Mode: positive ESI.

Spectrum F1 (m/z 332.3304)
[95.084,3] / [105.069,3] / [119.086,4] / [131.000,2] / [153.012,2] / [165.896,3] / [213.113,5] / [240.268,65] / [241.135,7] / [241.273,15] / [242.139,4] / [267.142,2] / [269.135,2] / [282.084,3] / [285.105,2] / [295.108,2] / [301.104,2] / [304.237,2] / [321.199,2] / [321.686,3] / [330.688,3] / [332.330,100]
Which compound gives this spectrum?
Tentatively Benzyl-dimethyl-tetradecylammonium, CCCCCCCCCCCCCC[N+](C)(C)Cc1ccccc1 or a related isomer (C23H42N, [M]+). Likely class: Benzene and substituted derivatives. It comes off at 636 s.
Chance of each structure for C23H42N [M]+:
Benzyl-dimethyl-tetradecylammonium, CCCCCCCCCCCCCC[N+](C)(C)Cc1ccccc1: 59%
other: 41%
Peak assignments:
m/z 332.330 C23H42N+ (precursor)
m/z 240.268 C16H34N+ (C7H8 lost)
m/z 119.086 C9H11+
m/z 105.069 C8H9+
m/z 95.084 C7H11+

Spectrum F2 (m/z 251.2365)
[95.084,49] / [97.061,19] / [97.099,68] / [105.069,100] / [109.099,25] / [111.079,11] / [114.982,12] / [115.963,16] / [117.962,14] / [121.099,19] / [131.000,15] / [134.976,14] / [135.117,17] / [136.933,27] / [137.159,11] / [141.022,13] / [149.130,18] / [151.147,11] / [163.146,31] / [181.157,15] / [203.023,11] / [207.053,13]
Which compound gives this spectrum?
Best ion formula, uncertain: C17H31O+. It comes off at 642 s.
Peak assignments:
m/z 181.157 C12H21O+ (C5H10 lost)
m/z 163.146 C12H19+ (C5H12O lost)
m/z 151.147 C11H19+ (C6H12O lost)
m/z 149.130 C11H17+ (C6H14O lost)
m/z 135.117 C10H15+ (C7H16O lost)
m/z 121.099 C9H13+ (C8H18O lost)
m/z 111.079 C7H11O+ (C10H20 lost)
m/z 109.099 C8H13+ (C9H18O lost)
m/z 105.069 C8H9+ (C9H22O lost)
m/z 97.099 C7H13+ (C10H18O lost)
m/z 95.084 C7H11+ (C10H20O lost)

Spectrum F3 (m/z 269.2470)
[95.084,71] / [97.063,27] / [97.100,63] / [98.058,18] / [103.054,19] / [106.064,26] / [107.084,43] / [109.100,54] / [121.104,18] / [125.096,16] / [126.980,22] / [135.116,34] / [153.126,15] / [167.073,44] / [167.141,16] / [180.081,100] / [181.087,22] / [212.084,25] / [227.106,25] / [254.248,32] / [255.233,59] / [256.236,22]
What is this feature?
Best ion formula, uncertain: C17H33O2+. Much of the strong signal is not assigned to this ion. It comes off at 644 s.

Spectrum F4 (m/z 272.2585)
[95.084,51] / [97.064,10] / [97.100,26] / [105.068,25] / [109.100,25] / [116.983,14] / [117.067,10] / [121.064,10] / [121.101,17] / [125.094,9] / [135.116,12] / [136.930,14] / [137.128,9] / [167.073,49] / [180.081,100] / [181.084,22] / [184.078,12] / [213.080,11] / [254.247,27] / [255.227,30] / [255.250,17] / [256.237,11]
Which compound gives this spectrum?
Best ion formula, uncertain: C16H34NO2+. It comes off at 646 s.

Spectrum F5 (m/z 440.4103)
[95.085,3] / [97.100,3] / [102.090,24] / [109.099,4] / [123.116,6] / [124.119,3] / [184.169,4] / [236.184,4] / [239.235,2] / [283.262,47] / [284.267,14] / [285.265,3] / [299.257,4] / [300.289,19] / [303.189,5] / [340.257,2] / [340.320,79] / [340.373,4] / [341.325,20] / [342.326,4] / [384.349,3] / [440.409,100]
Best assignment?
Formula candidates: C27H54NO3+ (87% of fragment height). It comes off at 663 s.

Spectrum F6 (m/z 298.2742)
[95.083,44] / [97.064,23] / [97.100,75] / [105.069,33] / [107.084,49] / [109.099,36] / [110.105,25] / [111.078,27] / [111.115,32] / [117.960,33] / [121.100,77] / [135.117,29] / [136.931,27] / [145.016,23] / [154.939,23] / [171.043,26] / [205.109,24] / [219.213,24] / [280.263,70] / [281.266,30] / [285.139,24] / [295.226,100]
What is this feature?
Best ion formula, uncertain: C18H36NO2+. It comes off at 665 s.

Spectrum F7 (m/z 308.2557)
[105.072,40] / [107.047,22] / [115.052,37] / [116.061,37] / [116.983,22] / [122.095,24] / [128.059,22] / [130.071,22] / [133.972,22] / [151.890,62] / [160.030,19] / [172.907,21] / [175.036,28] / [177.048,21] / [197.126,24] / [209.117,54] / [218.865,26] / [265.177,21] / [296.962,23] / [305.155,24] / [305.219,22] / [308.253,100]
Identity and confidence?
Best ion formula, uncertain: C19H34NO2+. Much of the strong signal is not assigned to this ion. It comes off at 673 s.

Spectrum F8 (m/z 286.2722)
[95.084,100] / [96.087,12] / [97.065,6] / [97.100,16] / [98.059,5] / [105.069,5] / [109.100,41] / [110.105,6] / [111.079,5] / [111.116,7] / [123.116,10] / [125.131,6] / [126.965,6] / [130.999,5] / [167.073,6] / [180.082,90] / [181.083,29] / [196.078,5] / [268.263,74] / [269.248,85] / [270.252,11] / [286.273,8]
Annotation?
Best ion formula, uncertain: C17H36NO2+. It comes off at 676 s.
Peak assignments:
m/z 286.273 C17H36NO2+ (precursor)
m/z 269.248 C17H33O2+ (NH3 lost)
m/z 268.263 C17H34NO+ (H2O lost)
m/z 125.131 C9H17+ (C8H19NO2 lost)
m/z 123.116 C9H15+ (C8H21NO2 lost)
m/z 111.116 C8H15+ (C9H21NO2 lost)
m/z 111.079 C7H11O+ (C10H25NO lost)
m/z 109.100 C8H13+ (C9H23NO2 lost)
m/z 105.069 C8H9+ (C9H27NO2 lost)
m/z 98.059 C5H8NO+ (C12H28O lost)
m/z 97.100 C7H13+ (C10H23NO2 lost)
m/z 97.065 C6H9O+ (C11H27NO lost)
m/z 95.084 C7H11+ (C10H25NO2 lost)

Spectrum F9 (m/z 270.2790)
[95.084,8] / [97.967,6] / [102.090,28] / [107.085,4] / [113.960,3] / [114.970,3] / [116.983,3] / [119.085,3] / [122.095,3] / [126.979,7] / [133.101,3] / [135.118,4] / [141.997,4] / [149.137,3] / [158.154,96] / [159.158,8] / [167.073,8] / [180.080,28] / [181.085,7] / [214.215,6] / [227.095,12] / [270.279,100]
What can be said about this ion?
Ion C17H36NO+, likely [M+H]+ of C17H35NO; structure open. This scan alone may not settle the call. It comes off at 686 s.
Chance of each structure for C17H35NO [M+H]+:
N-octylnonanamide, CCCCCCCCNC(=O)CCCCCCCC: 11%
N-(2-ethylhexyl)-3,5,5-trimethylhexanamide, CCCCC(CC)CNC(=O)CC(C)CC(C)(C)C: 8%
7-methyl-N-octyloctanamide, CCCCCCCCNC(=O)CCCCCC(C)C: 5%
other: 76%
Peak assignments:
m/z 270.279 C17H36NO+ (precursor)
m/z 214.215 C13H28NO+ (C4H8 lost)
m/z 158.154 C9H20NO+ (C8H16 lost)
m/z 107.085 C8H11+ (C9H25NO lost)
m/z 102.090 C5H12NO+ (C12H24 lost)
m/z 95.084 C7H11+ (C10H25NO lost)

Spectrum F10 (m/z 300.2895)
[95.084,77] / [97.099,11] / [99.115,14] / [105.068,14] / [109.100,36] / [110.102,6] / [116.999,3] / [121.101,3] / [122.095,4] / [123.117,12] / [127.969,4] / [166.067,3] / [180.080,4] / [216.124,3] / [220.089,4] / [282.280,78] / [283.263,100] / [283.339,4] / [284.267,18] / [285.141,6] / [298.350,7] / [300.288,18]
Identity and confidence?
Likely Palmitoylethanolamide, CCCCCCCCCCCCCCCC(=O)NCCO or a close isomer (C18H37NO2, [M+H]+). Likely class: Organonitrogen compounds. It comes off at 721 s.
Chance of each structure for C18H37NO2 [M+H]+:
Palmitoylethanolamide, CCCCCCCCCCCCCCCC(=O)NCCO: 70%
N-(3-hydroxypropyl)pentadecanamide, CCCCCCCCCCCCCCC(=O)NCCCO: 16%
other: 14%
Peak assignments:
m/z 300.288 C18H38NO2+ (precursor)
m/z 283.263 C18H35O2+ (NH3 lost)
m/z 282.280 C18H36NO+ (H2O lost)
m/z 123.117 C9H15+ (C9H23NO2 lost)
m/z 122.095 C8H12N+ (C10H26O2 lost)
m/z 109.100 C8H13+ (C10H25NO2 lost)
m/z 105.068 C8H9+ (C10H29NO2 lost)
m/z 99.115 C7H15+
m/z 97.099 C7H13+
m/z 95.084 C7H11+

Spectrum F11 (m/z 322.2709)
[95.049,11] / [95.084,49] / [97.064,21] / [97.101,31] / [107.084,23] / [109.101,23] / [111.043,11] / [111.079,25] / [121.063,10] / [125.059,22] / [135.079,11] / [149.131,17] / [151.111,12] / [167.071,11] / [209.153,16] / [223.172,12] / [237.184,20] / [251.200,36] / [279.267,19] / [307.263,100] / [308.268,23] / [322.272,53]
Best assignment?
Composition C18H37NNaO2+; not identified further. This ion alone may not settle the call. It comes off at 722 s.

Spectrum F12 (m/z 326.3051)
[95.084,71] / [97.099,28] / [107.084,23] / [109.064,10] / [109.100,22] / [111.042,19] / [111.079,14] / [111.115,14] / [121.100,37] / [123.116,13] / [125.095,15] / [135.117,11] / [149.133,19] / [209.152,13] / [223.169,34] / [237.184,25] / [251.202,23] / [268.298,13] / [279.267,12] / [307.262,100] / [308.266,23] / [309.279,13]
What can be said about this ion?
Composition C20H40NO2+; not identified further. It comes off at 733 s.
Peak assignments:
m/z 309.279 C20H37O2+ (NH3 lost)
m/z 279.267 C19H35O+ (CH5NO lost)
m/z 268.298 C18H38N+ (C2H2O2 lost)
m/z 149.133 C11H17+ (C9H23NO2 lost)
m/z 135.117 C10H15+ (C10H25NO2 lost)
m/z 125.095 C8H13O+
m/z 123.116 C9H15+
m/z 121.100 C9H13+
m/z 111.115 C8H15+
m/z 111.079 C7H11O+
m/z 111.042 C6H7O2+
m/z 109.100 C8H13+
m/z 109.064 C7H9O+
m/z 107.084 C8H11+
m/z 97.099 C7H13+
m/z 95.084 C7H11+

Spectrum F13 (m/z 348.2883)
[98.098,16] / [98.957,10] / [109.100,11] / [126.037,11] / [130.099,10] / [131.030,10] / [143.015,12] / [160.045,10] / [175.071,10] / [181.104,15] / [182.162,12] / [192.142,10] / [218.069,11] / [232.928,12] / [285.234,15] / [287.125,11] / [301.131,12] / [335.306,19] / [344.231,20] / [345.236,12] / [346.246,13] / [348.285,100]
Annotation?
Composition C20H39NNaO2+; not identified further. This ion alone may not settle the call. It comes off at 734 s.

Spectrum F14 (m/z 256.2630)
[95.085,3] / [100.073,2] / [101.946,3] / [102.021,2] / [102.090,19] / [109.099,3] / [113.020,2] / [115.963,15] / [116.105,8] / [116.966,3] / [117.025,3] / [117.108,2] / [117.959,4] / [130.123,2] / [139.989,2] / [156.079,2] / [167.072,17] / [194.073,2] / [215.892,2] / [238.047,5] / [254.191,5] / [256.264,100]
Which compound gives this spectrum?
Best ion formula, uncertain: C16H34NO+. This scan alone may not settle the call. It comes off at 746 s.

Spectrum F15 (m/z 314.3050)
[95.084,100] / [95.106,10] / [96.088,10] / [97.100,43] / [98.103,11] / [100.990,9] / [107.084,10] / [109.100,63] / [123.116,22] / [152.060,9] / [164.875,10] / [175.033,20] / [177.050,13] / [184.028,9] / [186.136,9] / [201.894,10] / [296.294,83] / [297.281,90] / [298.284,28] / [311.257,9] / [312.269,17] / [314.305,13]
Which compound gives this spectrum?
Ion C19H40NO2+, likely [M+H]+ of C19H39NO2; structure open. It comes off at 748 s.
Peak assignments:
m/z 314.305 C19H40NO2+ (precursor)
m/z 296.294 C19H38NO+ (H2O lost)
m/z 123.116 C9H15+ (C10H25NO2 lost)
m/z 109.100 C8H13+
m/z 107.084 C8H11+
m/z 97.100 C7H13+
m/z 95.084 C7H11+

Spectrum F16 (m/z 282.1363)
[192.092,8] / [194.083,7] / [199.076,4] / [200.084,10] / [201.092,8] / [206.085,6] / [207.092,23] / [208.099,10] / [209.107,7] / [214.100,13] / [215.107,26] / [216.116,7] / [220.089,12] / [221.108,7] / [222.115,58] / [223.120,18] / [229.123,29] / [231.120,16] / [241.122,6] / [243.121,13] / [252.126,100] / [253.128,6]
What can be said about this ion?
Neutral losses: CH2O to 252.126, C2H4O2 to 222.115. It comes off at 751 s.

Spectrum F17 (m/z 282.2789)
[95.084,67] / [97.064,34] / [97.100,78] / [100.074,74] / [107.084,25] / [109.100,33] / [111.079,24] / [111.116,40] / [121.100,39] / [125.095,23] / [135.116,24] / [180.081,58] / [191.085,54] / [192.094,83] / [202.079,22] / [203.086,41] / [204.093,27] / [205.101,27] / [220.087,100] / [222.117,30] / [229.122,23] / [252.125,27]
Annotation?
Best ion formula, uncertain: C18H36NO+. Much of the strong signal is not assigned to this ion. It comes off at 762 s.

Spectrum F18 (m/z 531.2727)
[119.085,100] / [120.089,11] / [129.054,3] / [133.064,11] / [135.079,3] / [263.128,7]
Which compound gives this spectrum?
Formula candidates: C24H44NaO11+ (100% of fragment height). It comes off at 765 s.

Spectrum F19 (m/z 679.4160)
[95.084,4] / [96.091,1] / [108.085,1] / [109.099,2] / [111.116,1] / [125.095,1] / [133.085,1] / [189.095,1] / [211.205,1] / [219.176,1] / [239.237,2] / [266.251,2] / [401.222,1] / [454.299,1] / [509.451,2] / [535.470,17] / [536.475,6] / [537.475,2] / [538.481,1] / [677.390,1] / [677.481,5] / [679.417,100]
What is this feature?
Best ion formula, uncertain: C39H60NaO8+. This scan alone may not settle the call. It comes off at 768 s.

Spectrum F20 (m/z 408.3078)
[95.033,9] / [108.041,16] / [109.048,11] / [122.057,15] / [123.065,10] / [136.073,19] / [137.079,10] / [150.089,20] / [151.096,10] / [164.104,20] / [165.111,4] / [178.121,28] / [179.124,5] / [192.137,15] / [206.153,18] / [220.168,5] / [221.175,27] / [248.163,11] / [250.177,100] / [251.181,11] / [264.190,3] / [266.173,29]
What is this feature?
Formula candidates: C24H42NO4+ (93% of fragment height). Under C24H42NO4+: main product ions: 266.173 C15H24NO3+, 250.177 C15H24NO2+, 248.163 C15H22NO2+, 221.175 C11H25O4+, 220.168 C14H22NO+, 206.153 C13H20NO+, 192.137 C12H18NO+, 178.121 C11H16NO+, 165.111 C7H17O4+, 164.104 C10H14NO+, 151.096 C6H15O4+, 150.089 C9H12NO+, 137.079 C5H13O4+, 123.065 C4H11O4+, 109.048 C3H9O4+, 95.033 C2H7O4+. It comes off at 788 s.

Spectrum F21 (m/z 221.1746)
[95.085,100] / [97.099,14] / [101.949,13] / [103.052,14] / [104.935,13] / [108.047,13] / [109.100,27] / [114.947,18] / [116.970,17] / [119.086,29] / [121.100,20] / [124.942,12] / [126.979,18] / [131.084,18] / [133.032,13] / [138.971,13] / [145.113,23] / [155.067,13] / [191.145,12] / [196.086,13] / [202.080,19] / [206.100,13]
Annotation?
Unassigned. It comes off at 799 s.

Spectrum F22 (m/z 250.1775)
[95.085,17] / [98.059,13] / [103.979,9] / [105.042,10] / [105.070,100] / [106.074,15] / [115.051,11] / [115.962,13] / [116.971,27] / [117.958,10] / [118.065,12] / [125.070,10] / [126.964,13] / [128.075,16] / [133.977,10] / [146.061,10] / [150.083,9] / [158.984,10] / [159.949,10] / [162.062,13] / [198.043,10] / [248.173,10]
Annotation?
Best ion formula, uncertain: C15H24NO2+. It comes off at 800 s.

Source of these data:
Source: Photorhabdus or Xenorhabdus
Mass spectrometer: impact
Study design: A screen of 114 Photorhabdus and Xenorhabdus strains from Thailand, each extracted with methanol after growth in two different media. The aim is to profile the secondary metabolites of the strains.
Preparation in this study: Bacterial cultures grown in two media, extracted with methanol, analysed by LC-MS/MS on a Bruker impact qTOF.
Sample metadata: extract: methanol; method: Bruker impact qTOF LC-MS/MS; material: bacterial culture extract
Title: PhotoXeno Thai screen
